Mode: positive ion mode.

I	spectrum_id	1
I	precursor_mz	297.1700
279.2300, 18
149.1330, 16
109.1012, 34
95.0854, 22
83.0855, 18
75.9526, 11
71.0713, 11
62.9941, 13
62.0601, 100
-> Low-mass fragments fit 109.1012 C8H13+, 95.0854 C7H11+, 83.0855 C6H11+, 62.0601 C2H8NO+. No formula scored well. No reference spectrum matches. The spectrum may be mixed. Retention 147 s. Collision energy 30.

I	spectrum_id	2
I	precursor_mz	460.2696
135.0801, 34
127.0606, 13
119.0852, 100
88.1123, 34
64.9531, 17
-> Tentative composition C26H38NO6+. This scan alone may not settle the call. Estimated probability 0.80. The spectrum may be mixed. Retention 145 s. Collision energy 30.
Fragment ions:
  135.0801 C9H11O+
  119.0852 C9H11+

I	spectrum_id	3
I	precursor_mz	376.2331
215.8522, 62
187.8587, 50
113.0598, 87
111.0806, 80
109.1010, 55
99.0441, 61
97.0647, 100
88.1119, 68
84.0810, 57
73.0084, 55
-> Tentative composition C18H34NO7+. This scan alone may not settle the call. Estimated probability 0.87. Retention 146 s. Collision energy 30.
Fragment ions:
  113.0598 C6H9O2+
  111.0806 C7H11O+
  109.1010 C8H13+
  99.0441 C5H7O2+
  97.0647 C6H9O+
  88.1119 C5H14N+
  84.0810 C5H10N+

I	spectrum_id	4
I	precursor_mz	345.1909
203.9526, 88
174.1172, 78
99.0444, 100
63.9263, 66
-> Tentative composition C17H29O7+. Another ion of the same compound would help confirm this. Much of the strong signal is not assigned to this ion. The spectrum may be mixed. Retention 145 s. Collision energy 30.

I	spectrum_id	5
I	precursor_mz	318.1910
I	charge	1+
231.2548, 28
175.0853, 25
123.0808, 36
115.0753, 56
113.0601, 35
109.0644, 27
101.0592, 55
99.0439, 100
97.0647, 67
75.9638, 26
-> Tentative composition C15H28NO6+. Estimated probability 0.87. Retention 147 s. Collision energy 30.
Fragment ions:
  123.0808 C8H11O+
  115.0753 C6H11O2+
  113.0601 C6H9O2+
  109.0644 C7H9O+
  101.0592 C5H9O2+
  99.0439 C5H7O2+
  97.0647 C6H9O+

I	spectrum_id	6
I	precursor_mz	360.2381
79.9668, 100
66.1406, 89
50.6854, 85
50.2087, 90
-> Tentative composition C18H34NO6+. This scan alone may not settle the call. Much of the strong signal is not assigned to this ion. The spectrum may be mixed. Retention 146 s. Collision energy 30.

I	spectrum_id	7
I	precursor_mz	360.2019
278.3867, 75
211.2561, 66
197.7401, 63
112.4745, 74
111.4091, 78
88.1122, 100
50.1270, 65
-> Tentative composition C17H30NO7+. This scan alone may not settle the call. Much of the strong signal is not assigned to this ion. The spectrum may be mixed. Retention 145 s. Collision energy 30.

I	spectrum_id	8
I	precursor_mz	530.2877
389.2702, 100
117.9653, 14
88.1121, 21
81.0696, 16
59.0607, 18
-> Low-mass fragments fit 88.1121 C5H14N+, 81.0696 C6H9+, 59.0607 C2H7N2+. No formula scored well. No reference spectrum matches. Retention 147 s. Collision energy 30.

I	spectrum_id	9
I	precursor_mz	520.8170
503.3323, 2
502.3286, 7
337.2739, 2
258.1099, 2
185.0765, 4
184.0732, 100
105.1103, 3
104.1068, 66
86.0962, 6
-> Low-mass fragments fit 104.1068 C5H14NO+, 86.0962 C5H12N+. Often a marker: 104.1068 (choline); isomers are possible. No formula scored well. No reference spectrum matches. The spectrum may be mixed. Retention 146 s. Collision energy 30.

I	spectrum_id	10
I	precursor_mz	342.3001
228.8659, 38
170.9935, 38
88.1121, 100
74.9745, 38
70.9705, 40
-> The ion is C20H40NO3+. Much of the strong signal is not assigned to this ion. Retention 146 s. Collision energy 30.

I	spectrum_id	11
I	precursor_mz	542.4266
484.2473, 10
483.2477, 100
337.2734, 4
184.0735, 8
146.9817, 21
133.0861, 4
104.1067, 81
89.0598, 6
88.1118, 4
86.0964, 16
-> The ion is C27H60NO9+. This scan alone may not settle the call. Much of the strong signal is not assigned to this ion. The spectrum may be mixed. Retention 146 s. Collision energy 30.

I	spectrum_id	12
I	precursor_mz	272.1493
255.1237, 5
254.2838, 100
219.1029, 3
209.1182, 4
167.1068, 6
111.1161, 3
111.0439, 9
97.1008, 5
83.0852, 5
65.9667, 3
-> Tentative composition C13H22NO5+. This scan alone may not settle the call. Much of the strong signal is not assigned to this ion. The spectrum may be mixed. Retention 147 s. Collision energy 30.

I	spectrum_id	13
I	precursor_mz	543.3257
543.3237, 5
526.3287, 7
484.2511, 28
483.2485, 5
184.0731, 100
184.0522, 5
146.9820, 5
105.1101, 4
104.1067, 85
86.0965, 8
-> The ion is C26H50NNaO7P+. The selected precursor is its M+1 isotope peak. Estimated probability 0.94. Retention 147 s. Collision energy 30.

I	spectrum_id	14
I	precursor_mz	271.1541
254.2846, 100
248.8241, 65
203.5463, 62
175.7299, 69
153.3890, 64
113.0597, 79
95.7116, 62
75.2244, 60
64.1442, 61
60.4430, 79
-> Tentative composition C14H23O5+. Another ion of the same compound would help confirm this. Much of the strong signal is not assigned to this ion. The spectrum may be mixed. Retention 147 s. Collision energy 30.

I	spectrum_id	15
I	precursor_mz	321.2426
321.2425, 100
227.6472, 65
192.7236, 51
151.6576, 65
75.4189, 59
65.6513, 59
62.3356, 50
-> The ion is C20H33O3+. This scan alone may not settle the call. Much of the strong signal is not assigned to this ion. The spectrum may be mixed. Retention 145 s. Collision energy 30.

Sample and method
Sample origin: Caenorhabditis elegans
Acquired on: Thermo Orbitrap ID-X Tribrid
Sample: genotype: wild type; material: whole worms (day 1 adults); medium: NGM plates with OP50, 51 mM NaCl; time: day 1 adult; method: positive mode lipidomics, C18; sample source: C.Elegans tissue
Title: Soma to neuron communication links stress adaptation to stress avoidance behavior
